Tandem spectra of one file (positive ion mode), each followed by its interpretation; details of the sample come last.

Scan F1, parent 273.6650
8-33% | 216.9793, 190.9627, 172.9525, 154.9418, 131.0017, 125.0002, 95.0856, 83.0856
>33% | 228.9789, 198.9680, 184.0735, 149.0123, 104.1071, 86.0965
Likely inorganic or metal-containing ion. (p = 0.80).

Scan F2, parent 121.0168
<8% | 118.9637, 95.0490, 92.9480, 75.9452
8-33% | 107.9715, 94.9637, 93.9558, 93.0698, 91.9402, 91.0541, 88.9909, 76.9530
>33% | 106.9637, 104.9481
Likely inorganic or metal-containing ion. (p = 0.80).

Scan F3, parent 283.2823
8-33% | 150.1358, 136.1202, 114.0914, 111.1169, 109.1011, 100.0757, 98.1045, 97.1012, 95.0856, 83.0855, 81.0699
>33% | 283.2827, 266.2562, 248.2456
Ion formula C18H36NO+; adduct and structure open. The selected precursor is its M+1 isotope peak.

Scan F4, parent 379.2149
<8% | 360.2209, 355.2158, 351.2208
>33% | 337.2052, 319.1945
Precursor loses C2H2O to 337.2052, C2H4O2 to 319.1945. Formula candidates: C18H35O6S+ (92% of fragment height).

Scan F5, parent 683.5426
<8% | 352.7556, 184.0735
>33% | 353.2665 [C19H38NaO4+]
Likely the lipid MG 16:0 (C19H38O4, [2M+Na]+). Another ion of the same compound would help confirm this. (p = 0.83).

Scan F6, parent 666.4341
<8% | 104.1071 [C5H14NO+]
8-33% | 98.9843 [H4O4P+]
>33% | 184.0735 [C5H15NO4P+], 124.9999 [C2H6O4P+], 86.0965 [C5H12N+]
Tentatively the lipid PC 25:1;O2 (C33H64NO10P, [M+H]+). (p = 0.70).

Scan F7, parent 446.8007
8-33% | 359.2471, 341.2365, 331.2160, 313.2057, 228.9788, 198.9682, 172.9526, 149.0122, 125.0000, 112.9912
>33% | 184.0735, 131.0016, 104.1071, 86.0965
Small ions: 104.1071 C5H14NO+, 86.0965 C5H12N+.

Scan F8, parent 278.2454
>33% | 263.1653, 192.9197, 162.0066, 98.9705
Ion formula C16H33NNaO+; adduct and structure open. Another ion of the same compound would help confirm this. Much of the strong signal is not assigned to this ion.

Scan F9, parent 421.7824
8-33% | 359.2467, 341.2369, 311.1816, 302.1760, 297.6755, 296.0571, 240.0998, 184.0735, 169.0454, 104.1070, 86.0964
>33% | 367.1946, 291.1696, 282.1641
Small ions: 104.1070 C5H14NO+, 86.0964 C5H12N+.

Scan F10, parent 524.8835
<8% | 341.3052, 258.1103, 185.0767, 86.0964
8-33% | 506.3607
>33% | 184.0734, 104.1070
Small ions: 104.1070 C5H14NO+, 86.0964 C5H12N+.

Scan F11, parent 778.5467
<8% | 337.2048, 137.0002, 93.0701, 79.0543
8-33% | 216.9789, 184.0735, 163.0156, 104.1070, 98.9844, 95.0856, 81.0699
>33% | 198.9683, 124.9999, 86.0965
Small ions: 104.1070 C5H14NO+, 95.0856 C7H11+, 86.0965 C5H12N+, 81.0699 C6H9+.

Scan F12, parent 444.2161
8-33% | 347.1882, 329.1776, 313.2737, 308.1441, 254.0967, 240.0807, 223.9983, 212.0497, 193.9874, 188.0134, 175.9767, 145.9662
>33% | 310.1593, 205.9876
Formula candidates: C20H34N3O6S+ (95% of fragment height).

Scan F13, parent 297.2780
8-33% | 177.1635, 163.1480 [C12H19+], 123.1167 [C9H15+], 111.1167 [C8H15+]
>33% | 265.2523 [C18H33O+ (loss of CH4O)], 247.2415 [C18H31+ (loss of CH6O2)], 149.1324 [C11H17+], 135.1167 [C10H15+], 121.1011 [C9H13+], 109.1012 [C8H13+], 97.1010 [C7H13+], 95.0853 [C7H11+], 83.0855 [C6H11+], 81.0698 [C6H9+]
C19H37O2+; most likely C19H36O2 as [M+H]+. No structure assigned. (p = 0.84).

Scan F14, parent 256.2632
<8% | 102.0914 [C5H12NO+], 88.0757 [C4H10NO+]
>33% | 256.2637 [precursor]
C16H34NO+; most likely C16H33NO as [M+H]+. No structure assigned. Likely class: Fatty Acyls. (p = 0.95).
Possible structures for C16H33NO [M+H]+ (probability): Palmitamide, CCCCCCCCCCCCCCCC(N)=O, p=0.46; something else, p=0.54

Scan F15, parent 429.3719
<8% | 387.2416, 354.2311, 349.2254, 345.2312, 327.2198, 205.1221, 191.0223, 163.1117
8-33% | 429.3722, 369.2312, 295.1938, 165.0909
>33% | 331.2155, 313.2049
Tentative composition C29H49O2+. This spectrum alone may not be enough to confirm it. Much of the strong signal is not assigned to this ion.

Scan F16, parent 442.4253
<8% | 424.4149, 264.2694, 252.2689, 187.1884
8-33% | 301.2931, 283.2830, 270.2796 [C17H36NO+]
>33% | 442.4259 [precursor], 300.2902 [C18H38NO2+], 282.2795 [C18H36NO+], 186.1854 [C11H24NO+]
Likely the lipid Cer 27:0;O2 (C27H55NO3, [M+H]+). (p = 0.74).

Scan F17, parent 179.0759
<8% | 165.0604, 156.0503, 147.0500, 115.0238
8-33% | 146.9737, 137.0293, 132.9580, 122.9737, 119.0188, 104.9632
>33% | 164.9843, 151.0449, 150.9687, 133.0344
Precursor loses C2H4 to 151.0449, C3H6 to 137.0293, C2H6O to 133.0344.

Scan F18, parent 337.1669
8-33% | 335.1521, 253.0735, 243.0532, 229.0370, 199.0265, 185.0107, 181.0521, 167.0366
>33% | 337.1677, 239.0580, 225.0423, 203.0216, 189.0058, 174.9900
Likely metal adduct ion. (p = 0.88).

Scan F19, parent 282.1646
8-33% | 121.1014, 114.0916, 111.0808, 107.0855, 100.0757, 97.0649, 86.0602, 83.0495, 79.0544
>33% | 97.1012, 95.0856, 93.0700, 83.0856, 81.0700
Small ions: 121.1014 C9H13+, 114.0916 C6H12NO+, 111.0808 C7H11O+, 107.0855 C8H11+, 100.0757 C5H10NO+, 97.1012 C7H13+, 97.0649 C6H9O+, 95.0856 C7H11+, 93.0700 C7H9+, 86.0602 C4H8NO+, 83.0856 C6H11+, 83.0495 C5H7O+, 81.0700 C6H9+, 79.0544 C6H7+.

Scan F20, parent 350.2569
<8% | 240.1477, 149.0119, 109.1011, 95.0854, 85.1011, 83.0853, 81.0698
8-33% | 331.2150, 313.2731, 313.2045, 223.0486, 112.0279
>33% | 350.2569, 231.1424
Small ions: 95.0854 C7H11+, 85.1011 C6H13+, 81.0698 C6H9+.

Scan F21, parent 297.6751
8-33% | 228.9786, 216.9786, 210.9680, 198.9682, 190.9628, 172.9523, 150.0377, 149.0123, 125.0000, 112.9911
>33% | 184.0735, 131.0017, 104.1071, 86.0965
Small ions: 86.0965 C5H12N+.

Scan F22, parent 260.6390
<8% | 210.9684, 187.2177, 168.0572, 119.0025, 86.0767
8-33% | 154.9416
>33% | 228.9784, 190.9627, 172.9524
Likely inorganic or metal-containing ion. (p = 0.80).

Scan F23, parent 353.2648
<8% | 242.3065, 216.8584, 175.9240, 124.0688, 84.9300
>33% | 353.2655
Ion formula C19H38NaO4+; adduct and structure open. Another ion of the same compound would help confirm this.

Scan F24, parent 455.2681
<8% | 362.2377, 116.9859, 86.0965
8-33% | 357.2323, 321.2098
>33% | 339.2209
Formula candidates: C22H39N4O4S+ (78% of fragment height).

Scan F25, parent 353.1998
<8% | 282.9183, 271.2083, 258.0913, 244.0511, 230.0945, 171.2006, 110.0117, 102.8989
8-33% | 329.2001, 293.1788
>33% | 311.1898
Precursor loses C2H2O to 311.1898, C2H4O2 to 293.1788.

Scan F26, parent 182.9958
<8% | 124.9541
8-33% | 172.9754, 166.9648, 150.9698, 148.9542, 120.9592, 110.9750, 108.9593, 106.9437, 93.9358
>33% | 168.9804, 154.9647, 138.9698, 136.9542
Likely inorganic or metal-containing ion. (p = 0.80).

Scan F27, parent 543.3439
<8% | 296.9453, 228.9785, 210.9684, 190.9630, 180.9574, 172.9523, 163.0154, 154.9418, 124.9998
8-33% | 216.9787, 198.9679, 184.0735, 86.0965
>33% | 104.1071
Small ions: 104.1071 C5H14NO+, 86.0965 C5H12N+.

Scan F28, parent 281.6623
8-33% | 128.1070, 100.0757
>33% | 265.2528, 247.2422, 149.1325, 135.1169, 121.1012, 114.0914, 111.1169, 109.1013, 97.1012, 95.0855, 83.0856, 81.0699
Small ions: 81.0699 C6H9+.

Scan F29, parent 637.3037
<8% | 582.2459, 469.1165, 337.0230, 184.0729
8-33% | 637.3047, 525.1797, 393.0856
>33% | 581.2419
Precursor loses C4H8 to 581.2419. Formula candidates: C33H49O10S+ (91% of fragment height). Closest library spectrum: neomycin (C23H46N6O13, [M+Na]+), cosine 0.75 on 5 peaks; too weak to name it.
